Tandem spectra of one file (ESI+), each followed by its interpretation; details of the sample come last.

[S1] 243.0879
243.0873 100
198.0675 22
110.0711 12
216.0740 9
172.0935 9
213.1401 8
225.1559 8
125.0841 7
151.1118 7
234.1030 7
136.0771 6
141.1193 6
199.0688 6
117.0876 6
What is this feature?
Best ion formula, uncertain: C12H11N4O2+. This scan alone may not settle the call. tR 190 s.

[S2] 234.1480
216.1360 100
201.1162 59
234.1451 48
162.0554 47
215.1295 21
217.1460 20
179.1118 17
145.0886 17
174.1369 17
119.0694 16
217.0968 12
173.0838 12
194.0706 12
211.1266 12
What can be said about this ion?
The ion is C14H20NO2+. This scan alone may not settle the call. tR 187 s.

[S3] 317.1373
281.1163 100 C18H17O3+
282.1203 34
133.0654 27 C9H9O+
205.0845 15
301.1191 12
145.0629 12
179.0692 12 C10H11O3+
302.1005 11
263.1052 11 C18H15O2+
107.0476 10
161.0592 8 C10H9O2+
315.1938 8
239.1055 6 C16H15O2+
299.1273 6 C18H19O4+
Which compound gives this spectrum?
Best ion formula, uncertain: C18H21O5+. This scan alone may not settle the call. Estimated probability 0.86. tR 191 s.

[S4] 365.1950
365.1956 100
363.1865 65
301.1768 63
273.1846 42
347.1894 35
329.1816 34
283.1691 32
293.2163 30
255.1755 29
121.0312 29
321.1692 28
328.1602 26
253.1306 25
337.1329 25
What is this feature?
Best ion formula, uncertain: C20H29O6+. Some main peaks are unassigned, so the spectrum may be mixed. tR 191 s.

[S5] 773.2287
773.2288 100 C37H41O18+ precursor
167.0694 37 C9H11O3+
755.2198 25 C37H39O17+
391.0828 24 C22H15O7+
617.1723 18 C26H33O17+
337.0656 18
756.2132 16
209.0854 14
325.0721 14
168.0732 12
379.0787 10
427.1011 10 C22H19O9+
587.1556 9
361.0724 9
Identity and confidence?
Best ion formula, uncertain: C37H41O18+. Estimated probability 0.87. tR 189 s.

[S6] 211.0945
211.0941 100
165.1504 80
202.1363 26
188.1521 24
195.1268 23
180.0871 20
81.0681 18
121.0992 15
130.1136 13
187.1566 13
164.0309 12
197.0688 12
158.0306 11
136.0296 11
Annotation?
The ion is C9H16NaO4+. This ion alone may not settle the call. Some main peaks are unassigned, so the spectrum may be mixed. tR 190 s.

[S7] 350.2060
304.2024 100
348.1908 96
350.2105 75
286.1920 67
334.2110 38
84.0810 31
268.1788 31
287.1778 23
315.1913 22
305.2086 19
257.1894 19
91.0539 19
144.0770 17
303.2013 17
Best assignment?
Fragments with one fitting formula: 91.0539 C7H7+, 84.0810 C5H10N+. Often a marker: 91.0539 (benzyl or tropylium), 84.0810 (lysine or pipecolate immonium); isomers are possible. Ranked ion formulas (unconfirmed): C18H28N3O4+ (68% of fragment height). tR 191 s.

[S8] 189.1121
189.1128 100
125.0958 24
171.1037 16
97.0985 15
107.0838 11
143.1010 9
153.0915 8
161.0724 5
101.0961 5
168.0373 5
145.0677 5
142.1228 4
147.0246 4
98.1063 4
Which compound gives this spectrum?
[M+H]+ of C9H16O4; best candidate, uncertain: Azelaic acid, O=C(O)CCCCCCCC(=O)O. tR 189 s.

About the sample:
Organism: Mus musculus
Instrument: maXis
Preparation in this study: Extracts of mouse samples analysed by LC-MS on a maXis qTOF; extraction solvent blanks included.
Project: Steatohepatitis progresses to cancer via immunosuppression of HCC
Keywords: HCC, NAFLD, NASH
